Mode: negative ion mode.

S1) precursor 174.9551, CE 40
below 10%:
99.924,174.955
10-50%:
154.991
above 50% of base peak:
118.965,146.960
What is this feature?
Likely calcium adduct ion: CaC3H3O6-. Estimated probability 0.89. It comes off at 15.0 min.

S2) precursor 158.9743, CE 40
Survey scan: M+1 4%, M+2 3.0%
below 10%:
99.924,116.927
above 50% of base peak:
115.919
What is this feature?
Reads as inorganic or metal-containing ion. Estimated probability 0.80. It comes off at 15.0 min.

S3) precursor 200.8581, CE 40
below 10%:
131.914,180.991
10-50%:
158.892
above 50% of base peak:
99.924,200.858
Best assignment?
Reads as inorganic or metal-containing ion. Estimated probability 0.80. It comes off at 15.0 min.

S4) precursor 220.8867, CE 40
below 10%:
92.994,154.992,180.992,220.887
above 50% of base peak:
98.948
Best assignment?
Reads as inorganic or metal-containing ion. Estimated probability 0.80. It comes off at 15.2 min.

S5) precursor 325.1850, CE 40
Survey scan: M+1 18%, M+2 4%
below 10%:
51.982,62.944,69.014,110.869,178.831,190.991,197.027 [C9H9O3S-],216.009,264.989,284.998,304.984
10-50%:
183.011 [C8H7O3S-]
above 50% of base peak:
325.184 [C18H29O3S- (precursor)]
Identity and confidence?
Tentatively Dodecylbenzenesulfonic acid, CCCCCCCCCCCCc1ccc(S(=O)(=O)O)cc1 or a related isomer (C18H30O3S, [M-H]-). Likely class: Benzene and substituted derivatives. This scan alone may not settle the call. Estimated probability 0.52. It comes off at 15.2 min.
Structure candidates for C18H30O3S [M-H]-, most likely first: Dodecylbenzenesulfonic acid, CCCCCCCCCCCCc1ccc(S(=O)(=O)O)cc1 (52%) | 4-dodecan-3-ylbenzenesulfonic acid, CCCCCCCCCC(CC)c1ccc(S(=O)(=O)O)cc1 (7%) | 2-dodecylbenzenesulfonic acid, CCCCCCCCCCCCc1ccccc1S(=O)(=O)O (6%) | 3-dodecylbenzenesulfonic acid, CCCCCCCCCCCCc1cccc(S(=O)(=O)O)c1 (3%) | none of these (32%)

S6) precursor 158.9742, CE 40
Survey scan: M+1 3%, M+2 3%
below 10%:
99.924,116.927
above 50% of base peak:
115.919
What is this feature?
Reads as inorganic or metal-containing ion. Estimated probability 0.80. It comes off at 15.2 min.

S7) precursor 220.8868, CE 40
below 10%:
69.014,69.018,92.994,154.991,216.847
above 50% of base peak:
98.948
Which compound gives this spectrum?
Reads as inorganic or metal-containing ion. Estimated probability 0.80. It comes off at 15.5 min.

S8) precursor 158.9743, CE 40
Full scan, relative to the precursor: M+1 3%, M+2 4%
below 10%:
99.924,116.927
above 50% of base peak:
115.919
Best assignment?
Reads as inorganic or metal-containing ion. Estimated probability 0.80. It comes off at 15.5 min.

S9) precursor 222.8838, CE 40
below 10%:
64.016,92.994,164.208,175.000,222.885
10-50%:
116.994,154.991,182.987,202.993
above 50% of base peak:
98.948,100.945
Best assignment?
Reads as inorganic or metal-containing ion. Estimated probability 0.80. It comes off at 15.7 min.

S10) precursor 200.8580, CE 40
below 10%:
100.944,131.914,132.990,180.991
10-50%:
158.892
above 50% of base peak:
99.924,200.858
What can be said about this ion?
Reads as inorganic or metal-containing ion. Estimated probability 0.80. It comes off at 15.7 min.

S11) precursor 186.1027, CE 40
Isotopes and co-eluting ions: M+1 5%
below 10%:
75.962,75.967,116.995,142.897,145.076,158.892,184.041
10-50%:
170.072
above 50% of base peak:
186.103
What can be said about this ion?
No formula scored well. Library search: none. It comes off at 15.7 min.

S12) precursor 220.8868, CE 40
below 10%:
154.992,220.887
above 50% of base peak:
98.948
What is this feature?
Reads as inorganic or metal-containing ion. Estimated probability 0.80. It comes off at 15.7 min.

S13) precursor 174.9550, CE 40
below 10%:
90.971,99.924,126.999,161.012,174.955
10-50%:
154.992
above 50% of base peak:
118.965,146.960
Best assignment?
Likely calcium adduct ion: CaC3H3O6-. Estimated probability 0.89. It comes off at 15.7 min.

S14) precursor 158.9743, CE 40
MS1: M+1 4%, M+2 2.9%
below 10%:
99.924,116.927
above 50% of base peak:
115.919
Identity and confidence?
Reads as inorganic or metal-containing ion. Estimated probability 0.80. It comes off at 15.8 min.

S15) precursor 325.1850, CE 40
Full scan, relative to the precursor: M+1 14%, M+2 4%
below 10%:
79.956,83.007,135.927,140.111,197.027 [C9H9O3S-],199.899,264.989,280.316,284.998,304.979
10-50%:
183.011 [C8H7O3S-]
above 50% of base peak:
325.185 [C18H29O3S- (precursor)]
What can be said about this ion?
Ion C18H29O3S-, likely [M-H]- of C18H30O3S; structure open. Likely class: Benzene and substituted derivatives. This scan alone may not settle the call. Estimated probability 0.93. It comes off at 15.8 min.
Structure candidates for C18H30O3S [M-H]-, most likely first: 4-dodecan-3-ylbenzenesulfonic acid, CCCCCCCCCC(CC)c1ccc(S(=O)(=O)O)cc1 (25%) | 4-dodecan-6-ylbenzenesulfonic acid, CCCCCCC(CCCCC)c1ccc(S(=O)(=O)O)cc1 (6%) | 3-dodecan-3-ylbenzenesulfonic acid, CCCCCCCCCC(CC)c1cccc(S(=O)(=O)O)c1 (5%) | 4-dodecan-2-ylbenzenesulfonic acid, CCCCCCCCCCC(C)c1ccc(S(=O)(=O)O)cc1 (4%) | none of these (60%)

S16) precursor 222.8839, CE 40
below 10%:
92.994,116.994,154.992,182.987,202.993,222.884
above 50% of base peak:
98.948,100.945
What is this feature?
Reads as inorganic or metal-containing ion. Estimated probability 0.80. It comes off at 16.0 min.

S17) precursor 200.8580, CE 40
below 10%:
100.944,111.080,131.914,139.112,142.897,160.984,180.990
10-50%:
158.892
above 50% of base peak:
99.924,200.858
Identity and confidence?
Reads as inorganic or metal-containing ion. Estimated probability 0.80. It comes off at 16.0 min.

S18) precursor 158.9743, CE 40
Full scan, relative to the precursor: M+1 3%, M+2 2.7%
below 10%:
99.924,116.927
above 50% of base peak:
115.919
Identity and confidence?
Reads as inorganic or metal-containing ion. Estimated probability 0.80. It comes off at 16.0 min.

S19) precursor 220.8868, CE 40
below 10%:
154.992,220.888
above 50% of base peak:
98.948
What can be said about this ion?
Reads as inorganic or metal-containing ion. Estimated probability 0.80. It comes off at 16.0 min.

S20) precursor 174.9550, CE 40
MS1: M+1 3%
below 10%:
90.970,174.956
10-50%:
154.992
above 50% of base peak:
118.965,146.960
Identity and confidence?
Likely calcium adduct ion: CaC3H3O6-. Estimated probability 0.89. It comes off at 16.0 min.

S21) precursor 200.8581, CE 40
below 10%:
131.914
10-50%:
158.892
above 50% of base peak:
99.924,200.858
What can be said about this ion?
Reads as inorganic or metal-containing ion. Estimated probability 0.80. It comes off at 16.2 min.

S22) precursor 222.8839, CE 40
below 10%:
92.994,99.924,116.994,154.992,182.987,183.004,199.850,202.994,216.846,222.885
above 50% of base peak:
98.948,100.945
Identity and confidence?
Reads as inorganic or metal-containing ion. Estimated probability 0.80. It comes off at 16.2 min.

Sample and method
Organism: Mus musculus
Instrument: Thermo Q Exactive Plus Orbitrap
Study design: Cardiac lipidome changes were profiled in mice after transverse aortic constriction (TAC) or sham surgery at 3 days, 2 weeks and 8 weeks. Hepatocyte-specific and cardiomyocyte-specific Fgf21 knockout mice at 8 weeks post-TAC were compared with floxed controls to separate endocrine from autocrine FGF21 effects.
Time: 2 weeks post-surgery
Treatment: transverse aortic constriction
Genotype: Fgf21 floxed control (wild type)
Method: negative ion mode, reversed phase C18
Material: heart
Data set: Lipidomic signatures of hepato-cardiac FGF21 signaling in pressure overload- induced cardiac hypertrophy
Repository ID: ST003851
